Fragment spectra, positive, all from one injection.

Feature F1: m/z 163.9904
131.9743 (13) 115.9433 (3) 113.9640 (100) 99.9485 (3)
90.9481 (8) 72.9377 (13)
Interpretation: Reads as inorganic or metal-containing ion. Estimated probability 0.80. Observed at 1368 s.

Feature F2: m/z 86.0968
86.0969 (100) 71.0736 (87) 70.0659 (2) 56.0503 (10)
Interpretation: Ion formula probably C5H12N+. Estimated probability 0.84. Observed at 1375 s.
Peaks:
- 56.0503 C3H6N+ loss of C2H6
- 86.0969 precursor
Chance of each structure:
- n,n,n-trimethylethenaminium, C=C[N+](C)(C)C as [M]+, p=0.17
- diethyl(methanidylidene)azanium, [CH-]=[N+](CC)CC as [M+H]+, p=0.07
- N-ethenyl-N-methylethanamine, C=CN(C)CC as [M+H]+, p=0.03
- not listed, p=0.73

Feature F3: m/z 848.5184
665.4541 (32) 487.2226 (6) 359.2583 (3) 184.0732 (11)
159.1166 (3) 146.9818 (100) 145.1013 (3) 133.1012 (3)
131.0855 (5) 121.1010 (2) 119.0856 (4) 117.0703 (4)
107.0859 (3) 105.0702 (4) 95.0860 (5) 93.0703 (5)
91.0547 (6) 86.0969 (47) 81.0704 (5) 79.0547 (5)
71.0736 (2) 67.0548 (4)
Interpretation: C48H76NNaO8P+; most likely C48H76NO8P as [M+Na]+. No structure assigned. Likely class: Glycerophospholipids. Estimated probability 0.94. Observed at 1384 s.
Peaks:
- 67.0548 C5H7+
- 79.0547 C6H7+
- 81.0704 C6H9+
- 86.0969 C5H12N+
- 91.0547 C7H7+
- 93.0703 C7H9+
- 95.0860 C7H11+
- 117.0703 C9H9+
- 119.0856 C9H11+
- 131.0855 C10H11+
- 146.9818 C2H5NaO4P+
- 487.2226 C25H37NaO6P+

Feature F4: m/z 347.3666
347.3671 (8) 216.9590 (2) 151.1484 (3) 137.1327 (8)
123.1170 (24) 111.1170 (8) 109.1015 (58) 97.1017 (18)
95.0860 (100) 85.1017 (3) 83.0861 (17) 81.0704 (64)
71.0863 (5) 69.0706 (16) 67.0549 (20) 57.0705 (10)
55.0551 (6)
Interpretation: Ion formula probably C25H47+. Estimated probability 0.72. Observed at 1388 s.
Peaks:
- 55.0551 C4H7+
- 57.0705 C4H9+
- 67.0549 C5H7+
- 69.0706 C5H9+
- 71.0863 C5H11+
- 81.0704 C6H9+
- 83.0861 C6H11+
- 95.0860 C7H11+
- 97.1017 C7H13+
- 109.1015 C8H13+
- 111.1170 C8H15+
- 123.1170 C9H15+
- 137.1327 C10H17+
- 347.3671 precursor

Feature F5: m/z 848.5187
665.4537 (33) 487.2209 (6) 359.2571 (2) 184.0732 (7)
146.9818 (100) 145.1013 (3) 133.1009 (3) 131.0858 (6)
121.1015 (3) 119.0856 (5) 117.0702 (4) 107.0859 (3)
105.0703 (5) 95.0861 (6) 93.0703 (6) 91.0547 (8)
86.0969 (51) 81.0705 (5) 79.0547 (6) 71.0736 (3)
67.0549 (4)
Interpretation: C48H76NNaO8P+; most likely C48H76NO8P as [M+Na]+. No structure assigned. Estimated probability 0.94. Observed at 1405 s.
Peaks:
- 67.0549 C5H7+
- 79.0547 C6H7+
- 81.0705 C6H9+
- 86.0969 C5H12N+
- 91.0547 C7H7+
- 93.0703 C7H9+
- 95.0861 C7H11+
- 105.0703 C8H9+
- 117.0702 C9H9+
- 119.0856 C9H11+
- 131.0858 C10H11+
- 146.9818 C2H5NaO4P+
- 665.4537 C36H67NaO7P+

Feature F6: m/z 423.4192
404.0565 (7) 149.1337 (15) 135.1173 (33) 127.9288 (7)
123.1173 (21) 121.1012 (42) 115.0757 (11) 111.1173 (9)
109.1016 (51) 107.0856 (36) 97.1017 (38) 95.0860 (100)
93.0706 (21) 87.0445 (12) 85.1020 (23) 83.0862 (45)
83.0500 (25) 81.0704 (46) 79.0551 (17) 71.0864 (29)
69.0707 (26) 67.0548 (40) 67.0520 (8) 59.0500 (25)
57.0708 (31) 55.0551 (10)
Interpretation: C28H55O2+; most likely C28H54O2 as [M+H]+. No structure assigned. Estimated probability 0.84. Observed at 1406 s.
Peaks:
- 55.0551 C4H7+
- 57.0708 C4H9+
- 59.0500 C3H7O+
- 67.0548 C5H7+
- 69.0707 C5H9+
- 71.0864 C5H11+
- 79.0551 C6H7+
- 81.0704 C6H9+
- 83.0500 C5H7O+
- 83.0862 C6H11+
- 85.1020 C6H13+
- 87.0445 C4H7O2+
- 93.0706 C7H9+
- 95.0860 C7H11+
- 97.1017 C7H13+
- 107.0856 C8H11+
- 109.1016 C8H13+
- 111.1173 C8H15+
- 115.0757 C6H11O2+
- 121.1012 C9H13+
- 123.1173 C9H15+
- 135.1173 C10H15+
- 149.1337 C11H17+

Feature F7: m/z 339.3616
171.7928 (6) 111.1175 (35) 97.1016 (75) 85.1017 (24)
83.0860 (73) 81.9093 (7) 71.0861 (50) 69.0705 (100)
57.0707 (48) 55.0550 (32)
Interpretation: A weak lead: FOH 23:1, C23H46O, [M+H]+. Estimated probability 0.58. Observed at 1407 s.
Peaks:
- 55.0550 C4H7+
- 57.0707 C4H9+
- 69.0705 C5H9+
- 71.0861 C5H11+
- 83.0860 C6H11+
- 85.1017 C6H13+
- 97.1016 C7H13+
- 111.1175 C8H15+

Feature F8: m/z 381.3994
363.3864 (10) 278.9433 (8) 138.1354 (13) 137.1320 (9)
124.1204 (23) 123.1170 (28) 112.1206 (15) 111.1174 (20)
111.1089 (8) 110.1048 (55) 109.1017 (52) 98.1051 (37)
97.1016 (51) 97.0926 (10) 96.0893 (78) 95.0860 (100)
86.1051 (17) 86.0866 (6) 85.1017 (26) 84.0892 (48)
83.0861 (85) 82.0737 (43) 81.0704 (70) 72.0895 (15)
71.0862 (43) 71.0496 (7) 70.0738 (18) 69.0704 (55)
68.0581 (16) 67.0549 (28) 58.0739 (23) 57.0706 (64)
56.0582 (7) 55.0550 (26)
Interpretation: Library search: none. Formula: undetermined. Low-mass fragments fit 123.1170 C9H15+, 111.1174 C8H15+, 109.1017 C8H13+, 97.1016 C7H13+, 95.0860 C7H11+, 85.1017 C6H13+, 83.0861 C6H11+, 81.0704 C6H9+, 71.0862 C5H11+, 71.0496 C4H7O+, 69.0704 C5H9+, 67.0549 C5H7+, 57.0706 C4H9+. Observed at 1410 s.

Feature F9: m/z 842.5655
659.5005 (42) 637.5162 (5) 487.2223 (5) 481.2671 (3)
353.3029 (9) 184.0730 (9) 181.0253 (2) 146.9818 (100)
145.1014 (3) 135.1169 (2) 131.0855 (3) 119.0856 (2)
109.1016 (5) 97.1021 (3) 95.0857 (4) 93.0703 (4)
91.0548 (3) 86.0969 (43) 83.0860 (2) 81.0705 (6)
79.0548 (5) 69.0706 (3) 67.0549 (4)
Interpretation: C47H82NNaO8P+; most likely C47H82NO8P as [M+Na]+. No structure assigned. Likely class: Glycerophospholipids. Estimated probability 0.77. Observed at 1412 s.
Peaks:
- 79.0548 C6H7+
- 81.0705 C6H9+
- 86.0969 C5H12N+
- 93.0703 C7H9+
- 109.1016 C8H13+
- 146.9818 C2H5NaO4P+
- 353.3029 C20H42NaO3+
- 487.2223 C25H37NaO6P+
- 659.5005 C35H73NaO7P+

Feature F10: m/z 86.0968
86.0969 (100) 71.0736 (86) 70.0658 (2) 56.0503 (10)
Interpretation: Ion formula probably C5H12N+. Estimated probability 0.84. Observed at 1416 s.
Peaks:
- 56.0503 C3H6N+ loss of C2H6
- 86.0969 precursor
Chance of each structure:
- n,n,n-trimethylethenaminium, C=C[N+](C)(C)C as [M]+, p=0.17
- diethyl(methanidylidene)azanium, [CH-]=[N+](CC)CC as [M+H]+, p=0.07
- N-ethenyl-N-methylethanamine, C=CN(C)CC as [M+H]+, p=0.03
- not listed, p=0.73

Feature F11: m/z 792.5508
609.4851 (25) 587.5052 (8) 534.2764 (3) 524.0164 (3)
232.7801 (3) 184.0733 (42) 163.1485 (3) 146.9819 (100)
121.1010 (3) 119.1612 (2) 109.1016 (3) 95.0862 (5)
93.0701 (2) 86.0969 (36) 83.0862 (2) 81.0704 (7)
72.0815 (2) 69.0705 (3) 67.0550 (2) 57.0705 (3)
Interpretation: Ion formula probably C45H79NO8P+. Observed at 1427 s.

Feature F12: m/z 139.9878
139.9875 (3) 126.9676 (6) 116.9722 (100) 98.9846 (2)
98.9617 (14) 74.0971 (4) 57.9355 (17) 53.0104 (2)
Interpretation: Probably not a sample metabolite as such: nickel adduct ion, NiC4H6N2+. Estimated probability 0.60. Observed at 1429 s.

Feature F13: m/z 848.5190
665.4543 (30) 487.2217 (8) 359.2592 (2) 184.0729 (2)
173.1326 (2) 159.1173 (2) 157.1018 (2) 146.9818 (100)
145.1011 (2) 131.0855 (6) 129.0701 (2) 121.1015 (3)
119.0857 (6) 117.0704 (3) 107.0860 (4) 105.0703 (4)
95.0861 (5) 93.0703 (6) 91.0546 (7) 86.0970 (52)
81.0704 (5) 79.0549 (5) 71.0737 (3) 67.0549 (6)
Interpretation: C48H76NNaO8P+; most likely C48H76NO8P as [M+Na]+. No structure assigned. Estimated probability 0.94. Observed at 1447 s.
Peaks:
- 67.0549 C5H7+
- 79.0549 C6H7+
- 81.0704 C6H9+
- 86.0970 C5H12N+
- 91.0546 C7H7+
- 93.0703 C7H9+
- 95.0861 C7H11+
- 107.0860 C8H11+
- 119.0857 C9H11+
- 131.0855 C10H11+
- 146.9818 C2H5NaO4P+

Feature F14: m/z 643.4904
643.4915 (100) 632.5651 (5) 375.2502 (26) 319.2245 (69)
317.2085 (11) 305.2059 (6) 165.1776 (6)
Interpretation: Ion formula probably C38H68NaO6+. Estimated probability 0.71. Observed at 1451 s.
Peaks:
- 319.2245 C18H32NaO3+
- 643.4915 precursor

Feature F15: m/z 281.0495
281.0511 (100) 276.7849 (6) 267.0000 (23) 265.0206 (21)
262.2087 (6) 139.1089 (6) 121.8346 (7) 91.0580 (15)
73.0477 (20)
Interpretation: Reads as siloxane background ion. Estimated probability 0.95. Observed at 1453 s.

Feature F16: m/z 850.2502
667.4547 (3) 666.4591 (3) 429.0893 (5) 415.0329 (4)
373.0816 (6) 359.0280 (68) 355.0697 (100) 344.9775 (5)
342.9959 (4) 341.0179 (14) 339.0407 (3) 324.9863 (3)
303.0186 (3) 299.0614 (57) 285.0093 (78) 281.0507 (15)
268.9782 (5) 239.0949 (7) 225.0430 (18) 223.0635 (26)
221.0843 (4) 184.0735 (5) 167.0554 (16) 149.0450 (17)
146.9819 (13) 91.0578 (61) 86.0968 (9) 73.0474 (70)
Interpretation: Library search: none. Formula: undetermined. Low-mass fragments fit 149.0450 C5H9O5+, 86.0968 C5H12N+. Observed at 1464 s.

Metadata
Species: Caenorhabditis elegans
Acquired on: Q Exactive HF
Preparation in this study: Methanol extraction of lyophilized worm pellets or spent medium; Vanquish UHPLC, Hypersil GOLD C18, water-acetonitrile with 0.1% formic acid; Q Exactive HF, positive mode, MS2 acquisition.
Material: worm body (endo-metabolome)
Method: MS2 acquisition: top5
Genotype: wild type (N2)
Project: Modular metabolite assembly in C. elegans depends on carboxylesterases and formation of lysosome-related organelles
